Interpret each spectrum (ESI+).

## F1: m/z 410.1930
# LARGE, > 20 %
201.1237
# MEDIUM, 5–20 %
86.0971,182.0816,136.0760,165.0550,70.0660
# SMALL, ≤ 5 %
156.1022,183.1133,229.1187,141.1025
[M+H]+ of C19H27N3O7; a weak lead is Asp-Ile-Tyr, CCC(C)C(NC(=O)C(N)CC(=O)O)C(=O)NC(Cc1ccc(O)cc1)C(=O)O or something close to it. Retention time: 620 s.
Fragment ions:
  m/z 70.0660 C4H8N+
  m/z 86.0971 C5H12N+
  m/z 136.0760 C8H10NO+
  m/z 156.1022 C8H14NO2+
  m/z 165.0550 C9H9O3+
  m/z 182.0816 C9H12NO3+
  m/z 183.1133 C9H15N2O2+
  m/z 201.1237 C9H17N2O3+
  m/z 229.1187 C10H17N2O4+
Possible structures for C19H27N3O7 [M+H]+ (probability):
  Asp-Ile-Tyr, CCC(C)C(NC(=O)C(N)CC(=O)O)C(=O)NC(Cc1ccc(O)cc1)C(=O)O: 0.32
  Asp-Leu-Tyr, CC(C)CC(NC(=O)C(N)CC(=O)O)C(=O)NC(Cc1ccc(O)cc1)C(=O)O: 0.08
  none of these: 0.60

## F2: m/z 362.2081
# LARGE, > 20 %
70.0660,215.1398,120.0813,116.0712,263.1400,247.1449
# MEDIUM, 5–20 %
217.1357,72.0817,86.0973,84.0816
Best ion formula, uncertain: C19H28N3O4+. Retention time: 651 s.
Fragment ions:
  m/z 70.0660 C4H8N+
  m/z 72.0817 C4H10N+
  m/z 84.0816 C5H10N+
  m/z 86.0973 C5H12N+
  m/z 116.0712 C5H10NO2+
  m/z 120.0813 C8H10N+
  m/z 215.1398 C10H19N2O3+
  m/z 247.1449 C14H19N2O2+
  m/z 263.1400 C14H19N2O3+

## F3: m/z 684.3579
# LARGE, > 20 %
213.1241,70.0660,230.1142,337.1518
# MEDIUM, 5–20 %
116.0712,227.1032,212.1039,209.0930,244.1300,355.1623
Likely formula C30H49N7O11 ([M+H]+, ion C30H50N7O11+). Retention time: 658 s.
Fragment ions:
  m/z 70.0660 C4H8N+
  m/z 116.0712 C5H10NO2+
  m/z 209.0930 C10H13N2O3+
  m/z 212.1039 C9H14N3O3+
  m/z 213.1241 C10H17N2O3+
  m/z 227.1032 C10H15N2O4+
  m/z 230.1142 C9H16N3O4+
  m/z 244.1300 C10H18N3O4+
Possible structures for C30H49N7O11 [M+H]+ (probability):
  CC(=O)NC(C(=O)NC(C(=O)NC(CCC(N)=O)C(=O)NC(C(=O)N1CCCC1C(=O)N1CCCC1C(=O)O)C(C)C)C(C)O)C(C)O (in silico): 0.20
  none of these: 0.80

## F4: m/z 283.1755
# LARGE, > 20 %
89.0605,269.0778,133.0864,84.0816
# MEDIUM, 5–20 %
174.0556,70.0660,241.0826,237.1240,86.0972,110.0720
By mass alone: 133.0864 C6H13O3+, 110.0720 C5H8N3+, 89.0605 C4H9O2+, 86.0972 C5H12N+, 84.0816 C5H10N+, 70.0660 C4H8N+. No formula scored well. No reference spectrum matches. Retention time: 660 s.

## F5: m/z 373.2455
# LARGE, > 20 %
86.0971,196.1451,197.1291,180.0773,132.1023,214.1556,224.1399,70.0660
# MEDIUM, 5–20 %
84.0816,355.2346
[M+H]+ of C17H32N4O5; a weak lead is Gln-Leu-Ile, CCC(C)C(NC(=O)C(CC(C)C)NC(=O)C(N)CCC(N)=O)C(=O)O or something close to it. Retention time: 638 s.
Fragment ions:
  m/z 70.0660 C4H8N+
  m/z 84.0816 C5H10N+
  m/z 86.0971 C5H12N+
  m/z 132.1023 C6H14NO2+
  m/z 180.0773 C8H10N3O2+
  m/z 196.1451 C10H18N3O+
  m/z 197.1291 C10H17N2O2+
  m/z 214.1556 C10H20N3O2+
  m/z 224.1399 C11H18N3O2+
  m/z 355.2346 C17H31N4O4+
Possible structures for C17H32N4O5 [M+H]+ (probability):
  Gln-Ile-Leu, CCC(C)C(NC(=O)C(N)CCC(N)=O)C(=O)NC(CC(C)C)C(=O)O: 0.08
  Gln-Leu-Ile, CCC(C)C(NC(=O)C(CC(C)C)NC(=O)C(N)CCC(N)=O)C(=O)O: 0.05
  Gln-Leu-Leu, CC(C)CC(NC(=O)C(CC(C)C)NC(=O)C(N)CCC(N)=O)C(=O)O: 0.05
  none of these: 0.82

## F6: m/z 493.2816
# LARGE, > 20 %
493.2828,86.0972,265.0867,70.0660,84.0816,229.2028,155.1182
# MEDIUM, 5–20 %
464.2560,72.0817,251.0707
Best ion formula, uncertain: C28H37N4O4+. Retention time: 690 s.
Fragment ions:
  m/z 70.0660 C4H8N+
  m/z 72.0817 C4H10N+
  m/z 84.0816 C5H10N+
  m/z 86.0972 C5H12N+
  m/z 155.1182 C8H15N2O+
  m/z 229.2028 C11H25N4O+
  m/z 251.0707 C16H11O3+
  m/z 265.0867 C17H13O3+
  m/z 464.2560 C27H34N3O4+
  m/z 493.2828 precursor
Possible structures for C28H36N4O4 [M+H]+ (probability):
  O=C1C2c3cc(ccc3OC2c2ccc(O)cc2)C2CC(O)=NCCCN1CCCCNCCCN2: 0.21
  none of these: 0.79

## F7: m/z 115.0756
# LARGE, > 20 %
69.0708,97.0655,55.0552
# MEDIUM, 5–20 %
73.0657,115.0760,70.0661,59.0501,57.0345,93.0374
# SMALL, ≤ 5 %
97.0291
Losses from the precursor: H2O to 97.0655, C2H2O to 73.0657, CH2O2 to 69.0708, C2H4O2 to 55.0552. By mass alone: 97.0655 C6H9O+, 73.0657 C4H9O+, 70.0661 C4H8N+, 69.0708 C5H9+, 59.0501 C3H7O+. No formula scored well. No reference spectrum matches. Retention time: 699 s.

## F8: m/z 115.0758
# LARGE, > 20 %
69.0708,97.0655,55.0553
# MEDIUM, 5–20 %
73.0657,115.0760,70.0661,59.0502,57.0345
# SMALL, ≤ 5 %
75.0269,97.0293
Losses from the precursor: H2O to 97.0655, C2H2O to 73.0657, CH2O2 to 69.0708, C2H4O2 to 55.0553. By mass alone: 97.0655 C6H9O+, 73.0657 C4H9O+, 70.0661 C4H8N+, 69.0708 C5H9+. No formula scored well. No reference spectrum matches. Retention time: 668 s.

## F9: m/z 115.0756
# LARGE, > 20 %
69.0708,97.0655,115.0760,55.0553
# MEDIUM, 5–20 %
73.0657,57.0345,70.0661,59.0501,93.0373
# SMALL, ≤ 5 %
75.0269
Losses from the precursor: H2O to 97.0655, C2H2O to 73.0657, CH2O2 to 69.0708, C2H4O2 to 55.0553. By mass alone: 97.0655 C6H9O+, 73.0657 C4H9O+, 70.0661 C4H8N+, 69.0708 C5H9+. No formula scored well. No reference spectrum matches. Retention time: 683 s.

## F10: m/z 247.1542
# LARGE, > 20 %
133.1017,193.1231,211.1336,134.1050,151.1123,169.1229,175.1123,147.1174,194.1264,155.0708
Losses from the precursor: 2 H2O to 211.1336, 3 H2O to 193.1231. No formula scored well. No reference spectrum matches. Retention time: 706 s.

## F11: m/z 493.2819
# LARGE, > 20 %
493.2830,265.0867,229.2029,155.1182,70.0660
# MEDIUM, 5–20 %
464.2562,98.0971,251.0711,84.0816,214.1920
[M+H]+ of C28H36N4O4; a weak lead is O=C1C2c3cc(ccc3OC2c2ccc(O)cc2)C2CC(O)=NCCCN1CCCCNCCCN2 or something close to it. Retention time: 624 s.
Fragment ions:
  m/z 70.0660 C4H8N+
  m/z 84.0816 C5H10N+
  m/z 98.0971 C6H12N+
  m/z 155.1182 C8H15N2O+
  m/z 214.1920 C11H24N3O+
  m/z 229.2029 C11H25N4O+
  m/z 251.0711 C16H11O3+
  m/z 265.0867 C17H13O3+
  m/z 464.2562 C27H34N3O4+
  m/z 493.2830 precursor
Possible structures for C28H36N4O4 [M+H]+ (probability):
  O=C1C2c3cc(ccc3OC2c2ccc(O)cc2)C2CC(O)=NCCCN1CCCCNCCCN2: 0.35
  O=C1CC2NCCCNCCCCN(CCCN1)C(=O)C=Cc1ccc(O)c(c1)Oc1ccc2cc1: 0.12
  O=C1CC2NCCCNCCCCN(CCCN1)C(=O)C1c3c(cccc32)OC1c1ccc(O)cc1: 0.11
  O=C1CC2NCCCCNCCCN(CCCN1)C(=O)C1c3cc2ccc3OC1c1ccc(O)cc1: 0.06
  none of these: 0.36

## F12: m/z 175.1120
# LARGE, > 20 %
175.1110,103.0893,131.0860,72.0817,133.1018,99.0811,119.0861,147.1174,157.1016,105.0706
Losses from the precursor: H2O to 157.1016, CO to 147.1174, C2H2O to 133.1018. By mass alone: 157.1016 C12H13+, 147.1174 C11H15+, 133.1018 C10H13+, 131.0860 C10H11+, 119.0861 C9H11+, 105.0706 C8H9+. No formula scored well. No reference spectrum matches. Retention time: 691 s.

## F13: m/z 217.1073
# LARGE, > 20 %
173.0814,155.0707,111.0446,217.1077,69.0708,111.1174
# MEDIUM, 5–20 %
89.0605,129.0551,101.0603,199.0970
Likely formula C10H16O5 ([M+H]+, ion C10H17O5+). Retention time: 681 s.
Fragment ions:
  m/z 69.0708 C5H9+
  m/z 89.0605 C4H9O2+
  m/z 101.0603 C5H9O2+
  m/z 111.0446 C6H7O2+
  m/z 111.1174 C8H15+
  m/z 129.0551 C6H9O3+
  m/z 155.0707 C8H11O3+
  m/z 173.0814 C8H13O4+
  m/z 199.0970 C10H15O4+
  m/z 217.1077 precursor
Possible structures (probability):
  Lactone G (AA-DEG), O=C1CCCCC(=O)OCCOCCO1 as [M+H]+: 0.38
  bis(2-hydroxyethyl) hexanedioate, O=C(CCCCC(=O)OCCO)OCCO as [M+H-H2O]+: 0.08
  none of these: 0.54

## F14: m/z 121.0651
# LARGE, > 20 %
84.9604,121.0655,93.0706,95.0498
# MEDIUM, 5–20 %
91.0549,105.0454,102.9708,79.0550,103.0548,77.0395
The ion is C8H9O+. Retention time: 676 s.

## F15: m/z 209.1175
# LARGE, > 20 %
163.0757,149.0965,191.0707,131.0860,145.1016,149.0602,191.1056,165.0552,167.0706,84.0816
Losses from the precursor: C3H6 to 167.0706, C2H6O to 163.0757, C2H4O2 to 149.0965, CH2O2 + H2O to 145.1016. By mass alone: 145.1016 C11H13+, 131.0860 C10H11+, 84.0816 C5H10N+. No formula scored well. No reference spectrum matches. Retention time: 661 s.

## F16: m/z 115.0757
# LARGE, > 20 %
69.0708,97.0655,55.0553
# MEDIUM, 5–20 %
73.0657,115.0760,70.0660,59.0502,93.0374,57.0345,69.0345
Losses from the precursor: H2O to 97.0655, C2H2O to 73.0657, CH2O2 to 69.0708, C2H4O2 to 55.0553. By mass alone: 97.0655 C6H9O+, 73.0657 C4H9O+, 70.0660 C4H8N+, 69.0708 C5H9+, 69.0345 C4H5O+. No formula scored well. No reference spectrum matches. Retention time: 652 s.

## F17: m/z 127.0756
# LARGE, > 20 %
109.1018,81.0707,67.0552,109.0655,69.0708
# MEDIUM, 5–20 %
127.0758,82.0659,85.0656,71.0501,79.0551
Likely formula C7H10O2 ([M+H]+, ion C7H11O2+). Retention time: 680 s.
Fragment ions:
  m/z 67.0552 C5H7+
  m/z 69.0708 C5H9+
  m/z 71.0501 C4H7O+
  m/z 79.0551 C6H7+
  m/z 81.0707 C6H9+
  m/z 85.0656 C5H9O+
  m/z 109.0655 C7H9O+
  m/z 127.0758 precursor

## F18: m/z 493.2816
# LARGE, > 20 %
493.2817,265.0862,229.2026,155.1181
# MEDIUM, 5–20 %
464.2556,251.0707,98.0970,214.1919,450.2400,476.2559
[M+H]+ of C28H36N4O4; a weak lead is O=C1C2c3cc(ccc3OC2c2ccc(O)cc2)C2CC(O)=NCCCN1CCCCNCCCN2 or something close to it. Retention time: 639 s.
Fragment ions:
  m/z 98.0970 C6H12N+
  m/z 155.1181 C8H15N2O+
  m/z 214.1919 C11H24N3O+
  m/z 229.2026 C11H25N4O+
  m/z 251.0707 C16H11O3+
  m/z 265.0862 C15H11N3O2+•
  m/z 450.2400 C26H32N3O4+
  m/z 464.2556 C27H34N3O4+
  m/z 476.2559 C28H34N3O4+
  m/z 493.2817 precursor
Possible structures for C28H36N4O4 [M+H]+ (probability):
  O=C1C2c3cc(ccc3OC2c2ccc(O)cc2)C2CC(O)=NCCCN1CCCCNCCCN2: 0.35
  O=C1CC2NCCCNCCCCN(CCCN1)C(=O)C=Cc1ccc(O)c(c1)Oc1ccc2cc1: 0.12
  O=C1CC2NCCCNCCCCN(CCCN1)C(=O)C1c3c(cccc32)OC1c1ccc(O)cc1: 0.11
  O=C1CC2NCCCCNCCCN(CCCN1)C(=O)C1c3cc2ccc3OC1c1ccc(O)cc1: 0.06
  none of these: 0.36

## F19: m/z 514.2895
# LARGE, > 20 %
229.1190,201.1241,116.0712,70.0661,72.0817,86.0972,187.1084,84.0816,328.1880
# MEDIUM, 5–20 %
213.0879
By mass alone: 116.0712 C5H10NO2+, 86.0972 C5H12N+, 84.0816 C5H10N+, 72.0817 C4H10N+, 70.0661 C4H8N+. No formula scored well. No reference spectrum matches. Retention time: 640 s.

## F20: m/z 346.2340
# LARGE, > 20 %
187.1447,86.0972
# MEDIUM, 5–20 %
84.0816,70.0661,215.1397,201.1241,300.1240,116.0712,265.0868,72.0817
[M+H]+ of C16H31N3O5; a weak lead is Thr-Leu-Ile, CCC(C)C(NC(=O)C(CC(C)C)NC(=O)C(N)C(C)O)C(=O)O or something close to it. Retention time: 638 s.
Fragment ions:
  m/z 70.0661 C4H8N+
  m/z 72.0817 C4H10N+
  m/z 84.0816 C5H10N+
  m/z 86.0972 C5H12N+
  m/z 116.0712 C5H10NO2+
  m/z 187.1447 C9H19N2O2+
  m/z 201.1241 C9H17N2O3+
  m/z 215.1397 C10H19N2O3+

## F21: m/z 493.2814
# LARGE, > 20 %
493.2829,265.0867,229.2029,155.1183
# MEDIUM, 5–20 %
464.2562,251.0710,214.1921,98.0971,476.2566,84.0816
[M+H]+ of C28H36N4O4; a weak lead is O=C1C2c3cc(ccc3OC2c2ccc(O)cc2)C2CC(O)=NCCCN1CCCCNCCCN2 or something close to it. Retention time: 671 s.
Fragment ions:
  m/z 84.0816 C5H10N+
  m/z 98.0971 C6H12N+
  m/z 155.1183 C8H15N2O+
  m/z 214.1921 C11H24N3O+
  m/z 229.2029 C11H25N4O+
  m/z 251.0710 C16H11O3+
  m/z 265.0867 C17H13O3+
  m/z 464.2562 C27H34N3O4+
  m/z 476.2566 C28H34N3O4+
  m/z 493.2829 precursor
Possible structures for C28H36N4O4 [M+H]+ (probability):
  O=C1C2c3cc(ccc3OC2c2ccc(O)cc2)C2CC(O)=NCCCN1CCCCNCCCN2: 0.35
  O=C1CC2NCCCNCCCCN(CCCN1)C(=O)C=Cc1ccc(O)c(c1)Oc1ccc2cc1: 0.12
  O=C1CC2NCCCNCCCCN(CCCN1)C(=O)C1c3c(cccc32)OC1c1ccc(O)cc1: 0.11
  O=C1CC2NCCCCNCCCN(CCCN1)C(=O)C1c3cc2ccc3OC1c1ccc(O)cc1: 0.06
  none of these: 0.36

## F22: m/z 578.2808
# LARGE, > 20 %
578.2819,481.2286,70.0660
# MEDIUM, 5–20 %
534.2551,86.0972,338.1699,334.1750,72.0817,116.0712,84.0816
Likely formula C25H41N5O9 ([M+Na]+, ion C25H41N5NaO9+). Retention time: 676 s.
Fragment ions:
  m/z 70.0660 C4H8N+
  m/z 72.0817 C4H10N+
  m/z 84.0816 C5H10N+
  m/z 86.0972 C5H12N+
  m/z 116.0712 C5H10NO2+
  m/z 481.2286 C20H34N4NaO8+
  m/z 534.2551 C23H37N5NaO8+
  m/z 578.2819 precursor

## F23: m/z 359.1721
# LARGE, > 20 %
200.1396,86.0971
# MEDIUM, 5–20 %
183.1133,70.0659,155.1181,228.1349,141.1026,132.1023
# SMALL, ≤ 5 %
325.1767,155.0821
[M+H]+ of C18H22N4O4; a weak lead is NCC(=O)NC(Cc1c[nH]c2ccccc12)C(=O)N1CCCC1C(=O)O or something close to it. Likely class: Carboxylic acids and derivatives. Retention time: 625 s.
Fragment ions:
  m/z 70.0659 C4H8N+
  m/z 86.0971 C5H12N+
  m/z 132.1023 C6H14NO2+
  m/z 141.1026 C7H13N2O+
  m/z 155.1181 C8H15N2O+
  m/z 183.1133 C9H15N2O2+
  m/z 200.1396 C9H18N3O2+
  m/z 228.1349 C10H18N3O3+
Possible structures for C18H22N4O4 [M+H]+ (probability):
  NCC(=O)NC(Cc1c[nH]c2ccccc12)C(=O)N1CCCC1C(=O)O: 0.35
  none of these: 0.65

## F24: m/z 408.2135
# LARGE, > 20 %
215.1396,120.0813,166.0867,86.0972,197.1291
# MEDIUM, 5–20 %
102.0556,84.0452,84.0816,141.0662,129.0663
[M+H]+ of C20H29N3O6; a weak lead is Glu-Ile-Phe, CCC(C)C(NC(=O)C(N)CCC(=O)O)C(=O)NC(Cc1ccccc1)C(=O)O or something close to it. Retention time: 685 s.
Fragment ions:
  m/z 84.0452 C4H6NO+
  m/z 84.0816 C5H10N+
  m/z 86.0972 C5H12N+
  m/z 102.0556 C4H8NO2+
  m/z 120.0813 C8H10N+
  m/z 129.0663 C5H9N2O2+
  m/z 141.0662 C6H9N2O2+
  m/z 166.0867 C9H12NO2+
  m/z 197.1291 C10H17N2O2+
  m/z 215.1396 C10H19N2O3+
Possible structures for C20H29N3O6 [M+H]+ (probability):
  Glu-Leu-Phe, CC(C)CC(NC(=O)C(N)CCC(=O)O)C(=O)NC(Cc1ccccc1)C(=O)O: 0.30
  Glu-Ile-Phe, CCC(C)C(NC(=O)C(N)CCC(=O)O)C(=O)NC(Cc1ccccc1)C(=O)O: 0.28
  none of these: 0.42

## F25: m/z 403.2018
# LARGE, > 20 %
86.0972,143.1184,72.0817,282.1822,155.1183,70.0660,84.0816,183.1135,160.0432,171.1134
Likely formula C17H30N4O5S ([M+H]+, ion C17H31N4O5S+). Retention time: 623 s.
Fragment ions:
  m/z 70.0660 C4H8N+
  m/z 72.0817 C4H10N+
  m/z 84.0816 C5H10N+
  m/z 86.0972 C5H12N+
  m/z 143.1184 C7H15N2O+
  m/z 155.1183 C8H15N2O+
  m/z 160.0432 C6H10NO2S+
  m/z 171.1134 C8H15N2O2+
  m/z 183.1135 C9H15N2O2+
  m/z 282.1822 C14H24N3O3+

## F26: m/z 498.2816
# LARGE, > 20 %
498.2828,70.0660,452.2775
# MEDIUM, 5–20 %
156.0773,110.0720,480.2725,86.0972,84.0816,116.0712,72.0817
Losses from the precursor: H2O to 480.2725, CH2O2 to 452.2775. Tentative formulas, best first: C24H40N3O8+ (score 0.85, explains 95%). If right, neutral C24H39N3O8, [M+H]+. If C24H40N3O8+: peaks explained: 480.2725 C24H38N3O7+, 452.2775 C23H38N3O6+, 156.0773 C6H10N3O2+, 116.0712 C5H10NO2+, 110.0720 C5H8N3+, 86.0972 C5H12N+, 84.0816 C5H10N+, 72.0817 C4H10N+, 70.0660 C4H8N+. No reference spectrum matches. Retention time: 677 s.

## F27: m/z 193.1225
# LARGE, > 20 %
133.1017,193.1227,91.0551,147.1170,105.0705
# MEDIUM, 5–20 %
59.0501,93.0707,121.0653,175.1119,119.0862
Losses from the precursor: H2O to 175.1119, CH2O2 to 147.1170, C2H4O2 to 133.1017. By mass alone: 147.1170 C11H15+, 133.1017 C10H13+, 121.0653 C8H9O+, 119.0862 C9H11+, 105.0705 C8H9+, 93.0707 C7H9+, 91.0551 C7H7+. No formula scored well. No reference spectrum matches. Retention time: 670 s.

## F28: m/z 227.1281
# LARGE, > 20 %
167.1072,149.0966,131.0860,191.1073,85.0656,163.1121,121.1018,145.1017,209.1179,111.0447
Losses from the precursor: H2O to 209.1179, 2 H2O to 191.1073, C2H4O2 to 167.1072, CH2O2 + H2O to 163.1121. By mass alone: 149.0966 C10H13O+, 121.1018 C9H13+, 111.0447 C6H7O2+, 85.0656 C5H9O+. No formula scored well. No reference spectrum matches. Retention time: 679 s.

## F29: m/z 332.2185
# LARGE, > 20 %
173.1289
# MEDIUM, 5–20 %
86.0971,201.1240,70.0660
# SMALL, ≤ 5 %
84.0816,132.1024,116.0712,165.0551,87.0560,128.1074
[M+H]+ of C15H29N3O5; a weak lead is Ser-Ile-Leu, CCC(C)C(NC(=O)C(N)CO)C(=O)NC(CC(C)C)C(=O)O or something close to it. Retention time: 627 s.
Fragment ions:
  m/z 70.0660 C4H8N+
  m/z 84.0816 C5H10N+
  m/z 86.0971 C5H12N+
  m/z 132.1024 C6H14NO2+
  m/z 173.1289 C8H17N2O2+
  m/z 201.1240 C9H17N2O3+
Possible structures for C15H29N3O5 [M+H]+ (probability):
  Ser-Ile-Ile, CCC(C)C(NC(=O)C(NC(=O)C(N)CO)C(C)CC)C(=O)O: 0.16
  Ser-Ile-Leu, CCC(C)C(NC(=O)C(N)CO)C(=O)NC(CC(C)C)C(=O)O: 0.10
  Ser-Leu-Leu, CC(C)CC(NC(=O)C(CC(C)C)NC(=O)C(N)CO)C(=O)O: 0.04
  Ser-Leu-Ile, CCC(C)C(NC(=O)C(CC(C)C)NC(=O)C(N)CO)C(=O)O: 0.04
  none of these: 0.66

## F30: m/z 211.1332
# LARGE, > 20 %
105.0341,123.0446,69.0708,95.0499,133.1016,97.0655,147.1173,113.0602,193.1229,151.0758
Losses from the precursor: H2O to 193.1229, CH2O2 + H2O to 147.1173. By mass alone: 147.1173 C11H15+, 133.1016 C10H13+, 123.0446 C7H7O2+, 113.0602 C6H9O2+, 97.0655 C6H9O+, 95.0499 C6H7O+, 69.0708 C5H9+. No formula scored well. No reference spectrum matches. Retention time: 677 s.

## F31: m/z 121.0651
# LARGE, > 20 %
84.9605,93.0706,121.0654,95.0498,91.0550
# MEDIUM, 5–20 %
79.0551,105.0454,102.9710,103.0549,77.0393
The ion is C8H9O+. Retention time: 692 s.
Fragment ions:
  m/z 77.0393 C6H5+
  m/z 79.0551 C6H7+
  m/z 91.0550 C7H7+
  m/z 93.0706 C7H9+
  m/z 95.0498 C6H7O+
  m/z 103.0549 C8H7+
  m/z 121.0654 precursor

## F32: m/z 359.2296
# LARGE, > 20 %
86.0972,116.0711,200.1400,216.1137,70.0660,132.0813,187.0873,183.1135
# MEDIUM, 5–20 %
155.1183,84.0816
[M+H]+ of C16H30N4O5; a weak lead is Asn-Leu-Ile, CCC(C)C(NC(=O)C(CC(C)C)NC(=O)C(N)CC(N)=O)C(=O)O or something close to it. Retention time: 640 s.
Fragment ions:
  m/z 70.0660 C4H8N+
  m/z 84.0816 C5H10N+
  m/z 86.0972 C5H12N+
  m/z 116.0711 C5H10NO2+
  m/z 132.0813 C9H10N+
  m/z 155.1183 C8H15N2O+
  m/z 183.1135 C9H15N2O2+
  m/z 187.0873 C11H11N2O+
  m/z 200.1400 C9H18N3O2+

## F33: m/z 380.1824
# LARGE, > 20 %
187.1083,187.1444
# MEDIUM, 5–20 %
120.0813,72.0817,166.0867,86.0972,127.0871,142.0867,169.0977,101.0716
[M+H]+ of C18H25N3O6; probably Asp-Val-Phe, CC(C)C(NC(=O)C(N)CC(=O)O)C(=O)NC(Cc1ccccc1)C(=O)O or a near isomer. Retention time: 666 s.
Fragment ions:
  m/z 72.0817 C4H10N+
  m/z 86.0972 C5H12N+
  m/z 101.0716 C4H9N2O+
  m/z 120.0813 C8H10N+
  m/z 127.0871 C6H11N2O+
  m/z 142.0867 C7H12NO2+
  m/z 166.0867 C9H12NO2+
  m/z 169.0977 C8H13N2O2+
  m/z 187.1083 C8H15N2O3+
  m/z 187.1444 C9H19N2O2+
Possible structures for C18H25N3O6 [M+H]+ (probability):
  Asp-Val-Phe, CC(C)C(NC(=O)C(N)CC(=O)O)C(=O)NC(Cc1ccccc1)C(=O)O: 0.72
  none of these: 0.28

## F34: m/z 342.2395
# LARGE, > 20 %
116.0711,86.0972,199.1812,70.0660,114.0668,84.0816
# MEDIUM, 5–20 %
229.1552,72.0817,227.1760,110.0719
[M+H]+ of C17H31N3O4; a weak lead is Ile-Ile-Pro, CCC(C)C(N)C(=O)NC(C(=O)N1CCCC1C(=O)O)C(C)CC or something close to it. Likely class: Carboxylic acids and derivatives. Retention time: 616 s.
Fragment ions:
  m/z 70.0660 C4H8N+
  m/z 72.0817 C4H10N+
  m/z 84.0816 C5H10N+
  m/z 86.0972 C5H12N+
  m/z 110.0719 C5H8N3+
  m/z 114.0668 C4H8N3O+
  m/z 116.0711 C5H10NO2+
  m/z 199.1812 C11H23N2O+
  m/z 227.1760 C12H23N2O2+
  m/z 229.1552 C11H21N2O3+
Possible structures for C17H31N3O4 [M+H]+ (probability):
  Ile-Ile-Pro, CCC(C)C(N)C(=O)NC(C(=O)N1CCCC1C(=O)O)C(C)CC: 0.12
  Ile-Leu-Pro, CCC(C)C(N)C(=O)NC(CC(C)C)C(=O)N1CCCC1C(=O)O: 0.08
  Leu-Ile-Pro, CCC(C)C(NC(=O)C(N)CC(C)C)C(=O)N1CCCC1C(=O)O: 0.05
  Leu-Leu-Pro, CC(C)CC(N)C(=O)NC(CC(C)C)C(=O)N1CCCC1C(=O)O: 0.05
  none of these: 0.70

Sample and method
Source: Mus musculus
Acquired on: Q-Exactive
Preparation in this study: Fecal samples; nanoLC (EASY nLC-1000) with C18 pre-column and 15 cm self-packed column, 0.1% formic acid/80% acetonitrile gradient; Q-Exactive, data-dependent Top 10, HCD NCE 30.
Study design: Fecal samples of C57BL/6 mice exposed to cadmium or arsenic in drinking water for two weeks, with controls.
Strain: C57BL/6
Material: feces
Method: nanoLC Q-Exactive positive DDA
Medium: drinking water
Time: 2 weeks exposure
Data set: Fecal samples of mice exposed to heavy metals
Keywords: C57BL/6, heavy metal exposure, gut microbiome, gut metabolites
